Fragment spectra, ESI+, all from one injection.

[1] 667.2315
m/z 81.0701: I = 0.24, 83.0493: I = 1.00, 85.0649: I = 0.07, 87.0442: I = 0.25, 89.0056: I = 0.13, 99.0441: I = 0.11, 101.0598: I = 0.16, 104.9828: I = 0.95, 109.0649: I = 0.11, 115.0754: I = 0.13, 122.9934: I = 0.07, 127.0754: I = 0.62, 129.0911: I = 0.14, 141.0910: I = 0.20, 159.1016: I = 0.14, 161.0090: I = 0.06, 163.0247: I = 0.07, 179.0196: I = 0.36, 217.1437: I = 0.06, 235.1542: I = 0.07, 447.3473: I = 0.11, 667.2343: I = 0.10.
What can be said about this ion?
Small ions: 127.0754 C7H11O2+, 87.0442 C4H7O2+, 83.0493 C5H7O+. No formula scored well. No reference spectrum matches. Eluted at 7.6 min.

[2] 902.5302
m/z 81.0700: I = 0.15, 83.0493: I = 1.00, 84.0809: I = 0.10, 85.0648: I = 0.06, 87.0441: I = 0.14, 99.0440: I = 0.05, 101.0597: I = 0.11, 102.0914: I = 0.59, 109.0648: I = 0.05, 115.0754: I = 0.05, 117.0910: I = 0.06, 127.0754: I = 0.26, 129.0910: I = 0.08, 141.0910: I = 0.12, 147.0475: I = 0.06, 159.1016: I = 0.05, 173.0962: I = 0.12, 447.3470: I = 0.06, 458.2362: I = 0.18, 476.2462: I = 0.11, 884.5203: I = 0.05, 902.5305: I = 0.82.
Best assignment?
Small ions: 127.0754 C7H11O2+, 102.0914 C5H12NO+, 83.0493 C5H7O+. No formula scored well. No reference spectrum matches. Eluted at 7.6 min.

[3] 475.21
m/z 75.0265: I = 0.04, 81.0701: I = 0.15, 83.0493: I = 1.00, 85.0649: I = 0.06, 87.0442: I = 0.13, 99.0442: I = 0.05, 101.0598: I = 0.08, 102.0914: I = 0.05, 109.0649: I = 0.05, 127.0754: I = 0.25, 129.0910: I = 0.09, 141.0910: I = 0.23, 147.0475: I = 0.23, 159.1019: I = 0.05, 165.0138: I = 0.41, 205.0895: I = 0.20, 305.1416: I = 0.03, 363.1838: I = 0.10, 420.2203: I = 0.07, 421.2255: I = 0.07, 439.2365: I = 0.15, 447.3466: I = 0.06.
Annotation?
Small ions: 141.0910 C8H13O2+, 127.0754 C7H11O2+, 83.0493 C5H7O+. No formula scored well. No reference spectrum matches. Eluted at 7.6 min.

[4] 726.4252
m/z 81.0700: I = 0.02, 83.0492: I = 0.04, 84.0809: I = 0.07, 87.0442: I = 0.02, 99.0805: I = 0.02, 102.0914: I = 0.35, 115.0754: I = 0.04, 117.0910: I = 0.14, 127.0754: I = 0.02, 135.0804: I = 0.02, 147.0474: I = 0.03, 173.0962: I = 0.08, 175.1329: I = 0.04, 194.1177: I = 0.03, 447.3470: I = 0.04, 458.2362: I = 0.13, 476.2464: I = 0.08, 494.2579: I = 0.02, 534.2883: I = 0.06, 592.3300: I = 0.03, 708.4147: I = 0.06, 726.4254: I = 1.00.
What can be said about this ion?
Small ions: 117.0910 C6H13O2+, 102.0914 C5H12NO+, 84.0809 C5H10N+. No formula scored well. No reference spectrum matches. Eluted at 7.7 min.

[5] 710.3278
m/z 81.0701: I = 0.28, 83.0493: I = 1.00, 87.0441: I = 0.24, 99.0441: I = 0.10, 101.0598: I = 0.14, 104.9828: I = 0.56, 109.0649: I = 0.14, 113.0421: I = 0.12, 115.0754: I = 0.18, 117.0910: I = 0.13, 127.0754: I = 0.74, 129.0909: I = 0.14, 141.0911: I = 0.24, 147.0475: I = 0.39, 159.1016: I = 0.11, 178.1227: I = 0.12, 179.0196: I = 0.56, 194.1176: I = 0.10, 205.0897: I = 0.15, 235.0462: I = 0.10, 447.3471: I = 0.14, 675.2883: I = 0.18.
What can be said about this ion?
Small ions: 127.0754 C7H11O2+, 83.0493 C5H7O+, 81.0701 C6H9+. No formula scored well. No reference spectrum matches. Eluted at 7.7 min.

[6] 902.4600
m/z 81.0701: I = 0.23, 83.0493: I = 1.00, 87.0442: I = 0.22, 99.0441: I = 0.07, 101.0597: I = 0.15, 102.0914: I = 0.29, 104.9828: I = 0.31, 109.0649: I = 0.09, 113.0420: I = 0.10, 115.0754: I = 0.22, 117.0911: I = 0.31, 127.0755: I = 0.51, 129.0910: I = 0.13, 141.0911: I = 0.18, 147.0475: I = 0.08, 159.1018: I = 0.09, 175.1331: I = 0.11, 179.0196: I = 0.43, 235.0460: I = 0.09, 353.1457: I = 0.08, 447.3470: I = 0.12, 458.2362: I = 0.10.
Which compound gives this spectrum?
Small ions: 127.0755 C7H11O2+, 117.0911 C6H13O2+, 83.0493 C5H7O+. No formula scored well. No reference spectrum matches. Eluted at 7.8 min.

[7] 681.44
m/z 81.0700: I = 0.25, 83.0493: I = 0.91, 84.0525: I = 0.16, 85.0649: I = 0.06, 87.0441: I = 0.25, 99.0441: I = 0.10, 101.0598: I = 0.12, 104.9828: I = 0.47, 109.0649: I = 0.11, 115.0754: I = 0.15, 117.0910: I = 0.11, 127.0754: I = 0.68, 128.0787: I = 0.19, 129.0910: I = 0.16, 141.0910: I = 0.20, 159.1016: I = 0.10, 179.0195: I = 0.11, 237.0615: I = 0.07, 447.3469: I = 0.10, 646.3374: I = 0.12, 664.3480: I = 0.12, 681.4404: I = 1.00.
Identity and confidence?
Small ions: 127.0754 C7H11O2+, 87.0441 C4H7O2+, 83.0493 C5H7O+. No formula scored well. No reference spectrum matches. Eluted at 7.8 min.

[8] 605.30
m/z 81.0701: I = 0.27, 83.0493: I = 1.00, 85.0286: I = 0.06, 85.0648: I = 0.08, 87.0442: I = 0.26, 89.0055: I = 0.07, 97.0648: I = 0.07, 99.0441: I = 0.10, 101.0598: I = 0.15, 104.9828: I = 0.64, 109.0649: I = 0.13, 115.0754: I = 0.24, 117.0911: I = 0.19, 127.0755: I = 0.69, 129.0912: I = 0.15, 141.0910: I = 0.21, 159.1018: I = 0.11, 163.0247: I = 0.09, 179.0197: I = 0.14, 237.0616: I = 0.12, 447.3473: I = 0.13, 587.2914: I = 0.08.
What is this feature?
Small ions: 127.0755 C7H11O2+, 83.0493 C5H7O+, 81.0701 C6H9+. No formula scored well. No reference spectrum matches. Eluted at 7.8 min.

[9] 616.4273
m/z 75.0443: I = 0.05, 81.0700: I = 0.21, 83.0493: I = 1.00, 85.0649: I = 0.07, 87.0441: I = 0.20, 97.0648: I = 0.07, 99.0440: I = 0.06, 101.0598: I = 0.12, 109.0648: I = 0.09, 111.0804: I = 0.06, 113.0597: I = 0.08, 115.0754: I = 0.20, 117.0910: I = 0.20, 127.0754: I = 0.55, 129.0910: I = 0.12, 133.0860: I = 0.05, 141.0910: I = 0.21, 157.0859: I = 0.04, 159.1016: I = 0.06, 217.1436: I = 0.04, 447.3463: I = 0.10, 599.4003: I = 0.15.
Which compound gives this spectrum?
Small ions: 127.0754 C7H11O2+, 83.0493 C5H7O+, 81.0700 C6H9+. No formula scored well. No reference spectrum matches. Eluted at 7.8 min.

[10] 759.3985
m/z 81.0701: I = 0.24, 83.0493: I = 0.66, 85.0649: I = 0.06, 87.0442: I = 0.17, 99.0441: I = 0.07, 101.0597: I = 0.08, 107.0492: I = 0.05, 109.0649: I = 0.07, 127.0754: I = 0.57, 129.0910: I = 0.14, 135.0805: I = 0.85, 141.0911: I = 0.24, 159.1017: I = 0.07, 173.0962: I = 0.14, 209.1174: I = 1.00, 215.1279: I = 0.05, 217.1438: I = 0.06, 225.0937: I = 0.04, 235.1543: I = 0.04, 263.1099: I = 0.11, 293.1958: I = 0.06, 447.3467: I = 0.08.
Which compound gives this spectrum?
Small ions: 135.0805 C9H11O+, 127.0754 C7H11O2+, 83.0493 C5H7O+. No formula scored well. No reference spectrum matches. Eluted at 7.8 min.

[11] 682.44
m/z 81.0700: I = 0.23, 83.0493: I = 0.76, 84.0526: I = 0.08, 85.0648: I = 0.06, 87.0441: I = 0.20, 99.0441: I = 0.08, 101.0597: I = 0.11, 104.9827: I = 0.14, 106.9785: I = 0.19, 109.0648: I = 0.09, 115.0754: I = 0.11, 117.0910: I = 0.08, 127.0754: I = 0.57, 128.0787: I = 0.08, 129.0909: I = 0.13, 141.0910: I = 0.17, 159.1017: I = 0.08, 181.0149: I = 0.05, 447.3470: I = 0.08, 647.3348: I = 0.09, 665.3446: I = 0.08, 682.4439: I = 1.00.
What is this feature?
Small ions: 87.0441 C4H7O2+, 83.0493 C5H7O+, 81.0700 C6H9+. No formula scored well. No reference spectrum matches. Eluted at 7.8 min.

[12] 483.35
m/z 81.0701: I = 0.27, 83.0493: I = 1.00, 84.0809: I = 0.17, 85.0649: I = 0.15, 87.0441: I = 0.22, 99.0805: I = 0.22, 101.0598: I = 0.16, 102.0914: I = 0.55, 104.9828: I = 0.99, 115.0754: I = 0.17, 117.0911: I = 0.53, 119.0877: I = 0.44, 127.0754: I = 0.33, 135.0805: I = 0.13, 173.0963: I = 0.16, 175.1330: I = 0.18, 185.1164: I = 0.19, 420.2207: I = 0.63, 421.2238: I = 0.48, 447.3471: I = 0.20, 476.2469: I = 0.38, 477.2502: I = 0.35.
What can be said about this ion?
Small ions: 117.0911 C6H13O2+, 102.0914 C5H12NO+, 83.0493 C5H7O+. No formula scored well. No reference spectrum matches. Eluted at 7.8 min.

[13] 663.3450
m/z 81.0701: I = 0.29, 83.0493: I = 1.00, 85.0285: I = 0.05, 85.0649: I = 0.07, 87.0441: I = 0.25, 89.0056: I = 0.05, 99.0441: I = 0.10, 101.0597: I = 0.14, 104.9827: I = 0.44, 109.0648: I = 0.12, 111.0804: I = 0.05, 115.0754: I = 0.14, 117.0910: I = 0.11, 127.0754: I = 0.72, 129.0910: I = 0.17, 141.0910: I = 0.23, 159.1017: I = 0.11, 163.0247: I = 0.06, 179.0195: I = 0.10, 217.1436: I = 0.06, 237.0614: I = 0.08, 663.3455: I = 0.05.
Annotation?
Small ions: 127.0754 C7H11O2+, 83.0493 C5H7O+, 81.0701 C6H9+. No formula scored well. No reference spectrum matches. Eluted at 7.9 min.

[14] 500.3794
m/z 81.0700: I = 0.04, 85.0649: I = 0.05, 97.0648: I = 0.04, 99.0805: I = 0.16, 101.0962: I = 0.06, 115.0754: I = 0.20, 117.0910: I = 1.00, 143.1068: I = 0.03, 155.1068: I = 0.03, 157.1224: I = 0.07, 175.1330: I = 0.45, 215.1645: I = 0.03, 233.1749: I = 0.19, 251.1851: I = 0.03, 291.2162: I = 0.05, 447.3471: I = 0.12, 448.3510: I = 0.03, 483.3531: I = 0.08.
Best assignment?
Small ions: 117.0910 C6H13O2+, 115.0754 C6H11O2+, 99.0805 C6H11O+. No formula scored well. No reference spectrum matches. Eluted at 7.9 min.

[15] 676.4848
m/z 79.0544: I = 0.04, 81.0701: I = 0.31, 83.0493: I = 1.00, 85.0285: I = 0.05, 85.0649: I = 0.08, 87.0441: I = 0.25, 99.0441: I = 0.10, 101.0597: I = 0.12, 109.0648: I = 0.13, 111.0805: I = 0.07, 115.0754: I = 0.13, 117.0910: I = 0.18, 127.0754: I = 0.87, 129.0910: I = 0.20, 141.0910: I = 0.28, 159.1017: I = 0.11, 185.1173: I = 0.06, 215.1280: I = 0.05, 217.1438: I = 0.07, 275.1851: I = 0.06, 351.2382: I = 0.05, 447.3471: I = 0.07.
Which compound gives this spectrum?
Small ions: 127.0754 C7H11O2+, 83.0493 C5H7O+, 81.0701 C6H9+. No formula scored well. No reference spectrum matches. Eluted at 7.9 min.

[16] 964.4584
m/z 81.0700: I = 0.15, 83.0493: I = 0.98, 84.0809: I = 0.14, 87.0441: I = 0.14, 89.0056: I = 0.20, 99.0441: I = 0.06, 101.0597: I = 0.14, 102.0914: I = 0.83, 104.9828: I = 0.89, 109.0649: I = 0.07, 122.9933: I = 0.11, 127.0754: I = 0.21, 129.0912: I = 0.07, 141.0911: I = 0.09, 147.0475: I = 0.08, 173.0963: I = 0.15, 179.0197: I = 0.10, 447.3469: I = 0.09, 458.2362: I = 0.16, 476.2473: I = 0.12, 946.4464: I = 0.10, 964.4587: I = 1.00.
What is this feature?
Small ions: 127.0754 C7H11O2+, 102.0914 C5H12NO+, 83.0493 C5H7O+. No formula scored well. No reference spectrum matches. Eluted at 7.9 min.

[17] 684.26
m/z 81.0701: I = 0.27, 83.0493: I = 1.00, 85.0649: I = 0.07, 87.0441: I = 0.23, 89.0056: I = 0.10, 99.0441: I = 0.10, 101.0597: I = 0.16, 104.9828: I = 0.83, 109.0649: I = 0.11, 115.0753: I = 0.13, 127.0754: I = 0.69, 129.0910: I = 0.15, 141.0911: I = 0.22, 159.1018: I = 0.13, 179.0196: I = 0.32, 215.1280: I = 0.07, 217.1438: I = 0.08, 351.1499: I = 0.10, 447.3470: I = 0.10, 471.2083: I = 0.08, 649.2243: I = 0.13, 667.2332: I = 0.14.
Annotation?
Small ions: 127.0754 C7H11O2+, 83.0493 C5H7O+, 81.0701 C6H9+. No formula scored well. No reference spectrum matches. Eluted at 7.9 min.

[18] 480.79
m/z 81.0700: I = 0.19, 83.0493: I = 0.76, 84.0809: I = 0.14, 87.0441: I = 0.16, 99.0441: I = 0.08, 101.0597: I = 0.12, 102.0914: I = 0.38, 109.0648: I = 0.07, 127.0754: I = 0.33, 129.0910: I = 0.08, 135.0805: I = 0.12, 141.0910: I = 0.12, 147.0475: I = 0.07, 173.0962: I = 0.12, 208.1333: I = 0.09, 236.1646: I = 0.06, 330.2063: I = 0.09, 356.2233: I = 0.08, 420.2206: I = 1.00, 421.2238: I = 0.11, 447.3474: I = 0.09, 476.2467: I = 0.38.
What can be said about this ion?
Small ions: 127.0754 C7H11O2+, 102.0914 C5H12NO+, 83.0493 C5H7O+. No formula scored well. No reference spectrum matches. Eluted at 7.9 min.

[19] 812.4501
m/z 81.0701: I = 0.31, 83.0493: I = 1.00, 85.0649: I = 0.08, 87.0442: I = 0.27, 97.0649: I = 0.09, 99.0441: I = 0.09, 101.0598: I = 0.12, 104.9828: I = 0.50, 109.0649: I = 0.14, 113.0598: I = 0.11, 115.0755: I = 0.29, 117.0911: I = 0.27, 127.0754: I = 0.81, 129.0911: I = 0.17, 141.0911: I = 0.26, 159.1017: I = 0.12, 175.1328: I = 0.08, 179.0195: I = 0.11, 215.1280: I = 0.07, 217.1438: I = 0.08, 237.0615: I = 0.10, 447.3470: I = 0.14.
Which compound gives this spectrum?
Small ions: 127.0754 C7H11O2+, 83.0493 C5H7O+, 81.0701 C6H9+. No formula scored well. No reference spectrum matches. Eluted at 7.9 min.

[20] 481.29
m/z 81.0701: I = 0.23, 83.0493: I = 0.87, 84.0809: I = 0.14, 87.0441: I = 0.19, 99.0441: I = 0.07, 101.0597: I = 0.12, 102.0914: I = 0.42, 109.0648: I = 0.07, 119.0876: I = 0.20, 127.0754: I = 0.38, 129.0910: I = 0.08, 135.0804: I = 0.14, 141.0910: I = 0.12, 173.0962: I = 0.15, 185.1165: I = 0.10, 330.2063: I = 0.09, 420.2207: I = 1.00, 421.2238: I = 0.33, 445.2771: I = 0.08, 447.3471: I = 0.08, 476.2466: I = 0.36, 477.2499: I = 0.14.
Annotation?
Small ions: 127.0754 C7H11O2+, 102.0914 C5H12NO+, 83.0493 C5H7O+. No formula scored well. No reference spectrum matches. Eluted at 7.9 min.

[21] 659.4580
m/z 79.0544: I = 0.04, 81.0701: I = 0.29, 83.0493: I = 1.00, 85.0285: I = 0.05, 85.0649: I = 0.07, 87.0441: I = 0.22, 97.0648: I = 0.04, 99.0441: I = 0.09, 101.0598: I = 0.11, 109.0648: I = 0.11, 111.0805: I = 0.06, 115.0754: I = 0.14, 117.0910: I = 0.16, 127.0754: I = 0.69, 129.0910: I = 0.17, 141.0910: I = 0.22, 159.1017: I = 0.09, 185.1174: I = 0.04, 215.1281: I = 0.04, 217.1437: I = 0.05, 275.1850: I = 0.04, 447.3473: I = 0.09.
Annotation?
Small ions: 127.0754 C7H11O2+, 83.0493 C5H7O+, 81.0701 C6H9+. No formula scored well. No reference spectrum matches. Eluted at 7.9 min.

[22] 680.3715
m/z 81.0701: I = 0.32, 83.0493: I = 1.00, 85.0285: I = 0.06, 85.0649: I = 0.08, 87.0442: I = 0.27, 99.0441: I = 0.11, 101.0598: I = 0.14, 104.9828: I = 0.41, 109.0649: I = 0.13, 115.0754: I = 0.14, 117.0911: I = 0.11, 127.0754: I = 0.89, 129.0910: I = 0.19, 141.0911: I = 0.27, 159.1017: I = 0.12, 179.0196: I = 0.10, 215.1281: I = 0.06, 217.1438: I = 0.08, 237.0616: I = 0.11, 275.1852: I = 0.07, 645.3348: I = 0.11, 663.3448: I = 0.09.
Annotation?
Small ions: 127.0754 C7H11O2+, 83.0493 C5H7O+, 81.0701 C6H9+. No formula scored well. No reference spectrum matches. Eluted at 8.0 min.

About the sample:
Source given for the study: environmental samples
Acquired on: Q Exactive
Study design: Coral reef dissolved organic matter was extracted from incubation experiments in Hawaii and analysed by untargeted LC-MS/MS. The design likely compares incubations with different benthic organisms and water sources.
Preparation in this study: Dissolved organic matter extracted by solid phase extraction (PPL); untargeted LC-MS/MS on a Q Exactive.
This injection: material: coral reef dissolved organic matter (PPL extract); extract: solid phase extraction PPL; setting: coral reef incubation experiment
Dataset: Coral reef DOM - REACTOME Hawaii 2017
Repository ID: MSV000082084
